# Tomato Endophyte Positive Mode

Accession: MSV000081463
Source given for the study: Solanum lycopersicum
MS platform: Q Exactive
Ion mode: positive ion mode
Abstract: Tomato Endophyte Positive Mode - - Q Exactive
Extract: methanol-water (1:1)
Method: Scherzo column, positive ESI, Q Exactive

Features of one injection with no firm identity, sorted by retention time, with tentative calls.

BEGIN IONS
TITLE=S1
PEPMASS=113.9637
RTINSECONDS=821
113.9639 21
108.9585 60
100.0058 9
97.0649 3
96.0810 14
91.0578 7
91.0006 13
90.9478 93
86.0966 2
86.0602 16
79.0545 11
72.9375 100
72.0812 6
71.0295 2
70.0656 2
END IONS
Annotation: Probably not a sample metabolite as such: iron adduct ion, FeC2H4NO+.

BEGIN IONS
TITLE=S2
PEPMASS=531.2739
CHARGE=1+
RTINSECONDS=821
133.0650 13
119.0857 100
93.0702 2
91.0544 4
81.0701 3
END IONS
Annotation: Tentative formulas, best first: C33H39O6+ (96% of fragment height); C25H43N2O8S+ (96% of fragment height). If C33H39O6+: fragment formulas: 133.0650 C9H9O+, 119.0857 C9H11+, 91.0544 C7H7+. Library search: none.

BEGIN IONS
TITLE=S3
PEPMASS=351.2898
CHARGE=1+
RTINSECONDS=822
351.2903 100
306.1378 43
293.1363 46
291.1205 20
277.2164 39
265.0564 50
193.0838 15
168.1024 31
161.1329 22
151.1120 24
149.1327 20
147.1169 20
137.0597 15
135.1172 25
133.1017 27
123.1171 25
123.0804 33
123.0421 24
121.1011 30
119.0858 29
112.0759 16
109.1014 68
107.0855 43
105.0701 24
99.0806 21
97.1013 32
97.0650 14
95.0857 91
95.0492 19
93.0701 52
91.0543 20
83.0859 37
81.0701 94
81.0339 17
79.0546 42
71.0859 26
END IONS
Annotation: By mass alone: 161.1329 C12H17+, 151.1120 C10H15O+, 149.1327 C11H17+, 147.1169 C11H15+, 135.1172 C10H15+, 133.1017 C10H13+, 123.1171 C9H15+, 121.1011 C9H13+, 119.0858 C9H11+, 112.0759 C6H10NO+, 109.1014 C8H13+, 107.0855 C8H11+, 105.0701 C8H9+, 99.0806 C6H11O+, 97.1013 C7H13+, 97.0650 C6H9O+, 95.0857 C7H11+, 95.0492 C6H7O+, 93.0701 C7H9+, 91.0543 C7H7+, 83.0859 C6H11+, 81.0701 C6H9+, 81.0339 C5H5O+, 79.0546 C6H7+, 71.0859 C5H11+. Often a marker: 91.0543 (benzyl or tropylium); isomers are possible. No confident formula. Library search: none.

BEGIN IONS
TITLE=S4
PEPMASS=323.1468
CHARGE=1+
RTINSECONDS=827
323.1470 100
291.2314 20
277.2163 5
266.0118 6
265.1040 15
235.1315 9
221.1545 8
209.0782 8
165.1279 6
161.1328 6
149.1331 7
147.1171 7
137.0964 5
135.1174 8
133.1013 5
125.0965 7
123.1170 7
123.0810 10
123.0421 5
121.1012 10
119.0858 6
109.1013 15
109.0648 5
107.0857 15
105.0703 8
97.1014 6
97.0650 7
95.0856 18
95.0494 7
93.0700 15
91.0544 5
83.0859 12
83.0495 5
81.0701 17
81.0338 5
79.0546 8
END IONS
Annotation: Tentative composition C15H24NaO6+.
Assigned peaks: 79.0546 C6H7+; 81.0338 C5H5O+; 81.0701 C6H9+; 83.0495 C5H7O+; 83.0859 C6H11+; 91.0544 C7H7+; 93.0700 C7H9+; 95.0494 C6H7O+; 95.0856 C7H11+; 97.0650 C6H9O+; 97.1014 C7H13+; 105.0703 C8H9+; 107.0857 C8H11+; 109.0648 C7H9O+; 109.1013 C8H13+; 119.0858 C9H11+; 121.1012 C9H13+; 123.0421 C5H8NaO2+; 123.0810 C8H11O+; 123.1170 C9H15+; 125.0965 C8H13O+; 133.1013 C10H13+; 135.1174 C10H15+; 137.0964 C9H13O+; 147.1171 C11H15+; 149.1331 C11H17+; 161.1328 C12H17+; 165.1279 C11H17O+; 209.0782 C9H14NaO4+; 221.1545 C14H21O2+; 235.1315 C12H20NaO3+ (loss of C3H4O3); 265.1040 C12H18NaO5+ (loss of C3H6O); 323.1470 C15H24NaO6+ precursor

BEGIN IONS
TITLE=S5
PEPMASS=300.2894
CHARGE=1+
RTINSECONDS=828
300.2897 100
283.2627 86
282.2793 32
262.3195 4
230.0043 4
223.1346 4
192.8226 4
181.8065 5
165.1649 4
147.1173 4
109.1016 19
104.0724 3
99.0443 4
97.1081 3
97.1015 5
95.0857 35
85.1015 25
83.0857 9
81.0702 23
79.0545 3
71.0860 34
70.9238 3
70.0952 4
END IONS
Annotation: [M+H]+ of C18H37NO2; probably Palmitoylethanolamide, CCCCCCCCCCCCCCCC(=O)NCCO or a near isomer.
Possible structures for C18H37NO2 [M+H]+ (probability): Palmitoylethanolamide, CCCCCCCCCCCCCCCC(=O)NCCO: 0.73; 2-aminoethyl hexadecanoate, CCCCCCCCCCCCCCCC(=O)OCCN: 0.04; other: 0.23
Assigned peaks: 71.0860 C5H11+; 79.0545 C6H7+; 81.0702 C6H9+; 83.0857 C6H11+; 85.1015 C6H13+; 95.0857 C7H11+; 97.1015 C7H13+; 99.0443 C5H7O2+; 109.1016 C8H13+; 147.1173 C11H15+; 282.2793 C18H36NO+ (loss of H2O); 283.2627 C18H35O2+ (loss of NH3); 300.2897 C18H38NO2+ precursor

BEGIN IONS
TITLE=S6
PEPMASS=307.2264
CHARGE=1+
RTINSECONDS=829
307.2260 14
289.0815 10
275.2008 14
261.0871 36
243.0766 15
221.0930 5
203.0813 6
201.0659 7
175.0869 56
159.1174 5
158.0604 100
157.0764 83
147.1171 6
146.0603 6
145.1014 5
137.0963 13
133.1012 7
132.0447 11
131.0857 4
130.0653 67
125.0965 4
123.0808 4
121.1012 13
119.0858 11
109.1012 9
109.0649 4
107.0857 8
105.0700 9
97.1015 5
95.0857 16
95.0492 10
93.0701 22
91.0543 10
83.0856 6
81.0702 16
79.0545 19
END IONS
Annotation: The ion is C19H31O3+. Some main peaks are unassigned, so the spectrum may be mixed.

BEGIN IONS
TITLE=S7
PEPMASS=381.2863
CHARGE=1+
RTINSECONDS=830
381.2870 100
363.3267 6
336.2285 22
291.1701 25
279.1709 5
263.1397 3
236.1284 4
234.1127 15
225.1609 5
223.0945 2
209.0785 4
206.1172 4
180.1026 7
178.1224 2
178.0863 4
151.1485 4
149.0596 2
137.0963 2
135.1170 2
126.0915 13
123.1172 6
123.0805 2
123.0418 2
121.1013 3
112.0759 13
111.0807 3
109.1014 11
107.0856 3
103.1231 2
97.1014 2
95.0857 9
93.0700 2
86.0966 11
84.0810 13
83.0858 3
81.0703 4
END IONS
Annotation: Tentative composition C20H37N4O3+. This scan alone may not settle the call.
Possible structures for C20H36N4O3 [M+H]+ (probability): CCCCN1C(=O)C(CC(=O)NCCCN(C)C)CC(C(=O)N(C)C)=C1C: 0.25; other: 0.75
Assigned peaks: 81.0703 C6H9+; 83.0858 C6H11+; 84.0810 C5H10N+; 86.0966 C5H12N+; 93.0700 C7H9+; 95.0857 C7H11+; 97.1014 C7H13+; 103.1231 C5H15N2+; 107.0856 C8H11+; 109.1014 C8H13+; 111.0807 C7H11O+; 112.0759 C6H10NO+; 121.1013 C9H13+; 123.0805 C8H11O+; 123.1172 C9H15+; 126.0915 C7H12NO+; 135.1170 C10H15+; 137.0963 C9H13O+; 149.0596 C9H9O2+; 151.1485 C11H19+; 178.0863 C10H12NO2+; 178.1224 C11H16NO+; 180.1026 C10H14NO2+; 206.1172 C12H16NO2+; 225.1609 C12H21N2O2+; 236.1284 C13H18NO3+; 279.1709 C15H23N2O3+; 336.2285 C18H30N3O3+ (loss of C2H7N); 381.2870 C20H37N4O3+ precursor

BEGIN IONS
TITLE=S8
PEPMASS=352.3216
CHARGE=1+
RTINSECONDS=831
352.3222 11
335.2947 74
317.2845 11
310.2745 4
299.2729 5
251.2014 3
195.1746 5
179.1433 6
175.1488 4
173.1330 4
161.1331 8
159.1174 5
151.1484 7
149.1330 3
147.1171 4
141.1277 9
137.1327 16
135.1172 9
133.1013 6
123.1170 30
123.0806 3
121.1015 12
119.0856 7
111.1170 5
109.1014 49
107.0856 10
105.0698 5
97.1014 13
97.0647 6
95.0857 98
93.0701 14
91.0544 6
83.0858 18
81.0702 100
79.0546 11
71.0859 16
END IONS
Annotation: A weak lead: FA 22:3, C22H38O2, [M+NH4]+.
Assigned peaks: 71.0859 C5H11+; 79.0546 C6H7+; 81.0702 C6H9+; 83.0858 C6H11+; 91.0544 C7H7+; 93.0701 C7H9+; 95.0857 C7H11+; 97.0647 C6H9O+; 97.1014 C7H13+; 105.0698 C8H9+; 107.0856 C8H11+; 109.1014 C8H13+; 111.1170 C8H15+; 119.0856 C9H11+; 121.1015 C9H13+; 123.1170 C9H15+; 133.1013 C10H13+; 135.1172 C10H15+; 137.1327 C10H17+; 141.1277 C9H17O+; 151.1484 C11H19+; 159.1174 C12H15+; 161.1331 C12H17+; 179.1433 C12H19O+; 195.1746 C13H23O+; 299.2729 C22H35+ (loss of 2 H2O + NH3); 310.2745 C19H36NO2+ (loss of C3H6); 317.2845 C22H37O+ (loss of H2O + NH3); 335.2947 C22H39O2+ (loss of NH3); 352.3222 C22H42NO2+ precursor
